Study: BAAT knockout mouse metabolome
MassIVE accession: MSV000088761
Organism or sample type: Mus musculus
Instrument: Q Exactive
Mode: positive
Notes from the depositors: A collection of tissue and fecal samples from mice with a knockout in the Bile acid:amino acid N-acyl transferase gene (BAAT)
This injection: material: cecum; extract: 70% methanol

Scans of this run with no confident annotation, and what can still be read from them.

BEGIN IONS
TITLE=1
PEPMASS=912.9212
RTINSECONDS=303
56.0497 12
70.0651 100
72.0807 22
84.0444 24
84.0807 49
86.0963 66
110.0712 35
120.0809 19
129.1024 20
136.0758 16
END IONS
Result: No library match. Formula: undetermined. Small ions: 136.0758 C8H10NO+, 129.1024 C6H13N2O+, 120.0809 C8H10N+, 110.0712 C5H8N3+, 86.0963 C5H12N+, 84.0807 C5H10N+, 84.0444 C4H6NO+, 72.0807 C4H10N+, 70.0651 C4H8N+, 56.0497 C3H6N+.

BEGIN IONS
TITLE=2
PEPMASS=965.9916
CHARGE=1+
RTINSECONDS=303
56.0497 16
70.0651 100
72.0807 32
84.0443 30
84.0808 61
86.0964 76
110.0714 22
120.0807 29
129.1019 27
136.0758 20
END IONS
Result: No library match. Formula: undetermined. Small ions: 136.0758 C8H10NO+, 120.0807 C8H10N+, 110.0714 C5H8N3+, 86.0964 C5H12N+, 84.0808 C5H10N+, 84.0443 C4H6NO+, 72.0807 C4H10N+, 70.0651 C4H8N+, 56.0497 C3H6N+.

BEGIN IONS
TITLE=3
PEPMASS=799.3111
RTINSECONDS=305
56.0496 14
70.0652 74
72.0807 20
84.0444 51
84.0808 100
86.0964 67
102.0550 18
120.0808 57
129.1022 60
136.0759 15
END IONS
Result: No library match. Formula: undetermined. Small ions: 136.0759 C8H10NO+, 129.1022 C6H13N2O+, 120.0808 C8H10N+, 102.0550 C4H8NO2+, 86.0964 C5H12N+, 84.0808 C5H10N+, 84.0444 C4H6NO+, 72.0807 C4H10N+, 70.0652 C4H8N+, 56.0496 C3H6N+.

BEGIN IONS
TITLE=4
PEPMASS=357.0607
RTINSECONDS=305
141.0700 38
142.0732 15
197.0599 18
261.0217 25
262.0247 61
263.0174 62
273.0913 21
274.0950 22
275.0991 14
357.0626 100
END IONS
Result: Reads as calcium adduct ion (CaC13H16N3O5Na+). (p = 0.52)

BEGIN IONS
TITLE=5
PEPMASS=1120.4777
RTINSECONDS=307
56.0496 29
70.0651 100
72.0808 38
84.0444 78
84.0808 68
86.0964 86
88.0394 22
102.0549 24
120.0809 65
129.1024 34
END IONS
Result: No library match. Formula: undetermined. Small ions: 129.1024 C6H13N2O+, 120.0809 C8H10N+, 102.0549 C4H8NO2+, 88.0394 C3H6NO2+, 86.0964 C5H12N+, 84.0808 C5H10N+, 84.0444 C4H6NO+, 72.0808 C4H10N+, 70.0651 C4H8N+, 56.0496 C3H6N+.

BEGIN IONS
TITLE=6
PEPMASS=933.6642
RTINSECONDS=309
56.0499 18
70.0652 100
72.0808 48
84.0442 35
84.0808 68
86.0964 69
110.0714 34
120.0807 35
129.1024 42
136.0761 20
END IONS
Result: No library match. Formula: undetermined. Small ions: 136.0761 C8H10NO+, 129.1024 C6H13N2O+, 120.0807 C8H10N+, 110.0714 C5H8N3+, 86.0964 C5H12N+, 84.0808 C5H10N+, 84.0442 C4H6NO+, 72.0808 C4H10N+, 70.0652 C4H8N+, 56.0499 C3H6N+.

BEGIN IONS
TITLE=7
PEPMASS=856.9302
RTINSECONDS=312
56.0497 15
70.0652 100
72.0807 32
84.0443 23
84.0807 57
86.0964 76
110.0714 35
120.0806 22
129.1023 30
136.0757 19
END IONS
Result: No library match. Formula: undetermined. Small ions: 136.0757 C8H10NO+, 129.1023 C6H13N2O+, 120.0806 C8H10N+, 110.0714 C5H8N3+, 86.0964 C5H12N+, 84.0807 C5H10N+, 84.0443 C4H6NO+, 72.0807 C4H10N+, 70.0652 C4H8N+, 56.0497 C3H6N+.

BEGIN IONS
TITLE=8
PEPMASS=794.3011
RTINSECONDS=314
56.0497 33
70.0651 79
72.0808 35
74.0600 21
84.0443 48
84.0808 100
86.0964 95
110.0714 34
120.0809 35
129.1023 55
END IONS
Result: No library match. Formula: undetermined. Small ions: 129.1023 C6H13N2O+, 120.0809 C8H10N+, 110.0714 C5H8N3+, 86.0964 C5H12N+, 84.0808 C5H10N+, 84.0443 C4H6NO+, 74.0600 C3H8NO+, 72.0808 C4H10N+, 70.0651 C4H8N+, 56.0497 C3H6N+.

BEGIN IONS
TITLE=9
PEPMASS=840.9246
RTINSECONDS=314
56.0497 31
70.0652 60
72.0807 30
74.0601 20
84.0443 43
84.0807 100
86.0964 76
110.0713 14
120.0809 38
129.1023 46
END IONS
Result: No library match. Formula: undetermined. Small ions: 129.1023 C6H13N2O+, 120.0809 C8H10N+, 110.0713 C5H8N3+, 86.0964 C5H12N+, 84.0807 C5H10N+, 84.0443 C4H6NO+, 74.0601 C3H8NO+, 72.0807 C4H10N+, 70.0652 C4H8N+, 56.0497 C3H6N+.

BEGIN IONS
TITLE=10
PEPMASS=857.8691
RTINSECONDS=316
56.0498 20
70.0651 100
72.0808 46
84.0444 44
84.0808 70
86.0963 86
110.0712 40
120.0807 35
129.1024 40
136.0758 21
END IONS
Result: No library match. Formula: undetermined. Small ions: 136.0758 C8H10NO+, 129.1024 C6H13N2O+, 120.0807 C8H10N+, 110.0712 C5H8N3+, 86.0963 C5H12N+, 84.0808 C5H10N+, 84.0444 C4H6NO+, 72.0808 C4H10N+, 70.0651 C4H8N+, 56.0498 C3H6N+.

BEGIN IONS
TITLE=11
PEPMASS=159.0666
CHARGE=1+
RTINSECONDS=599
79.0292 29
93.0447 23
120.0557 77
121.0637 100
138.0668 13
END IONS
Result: Best ion formula, uncertain: C8H7N4+. (p = 0.58).
Peak assignments: 120.0557 C6H6N3+ | 93.0447 C5H5N2+ | 79.0292 C4H3N2+
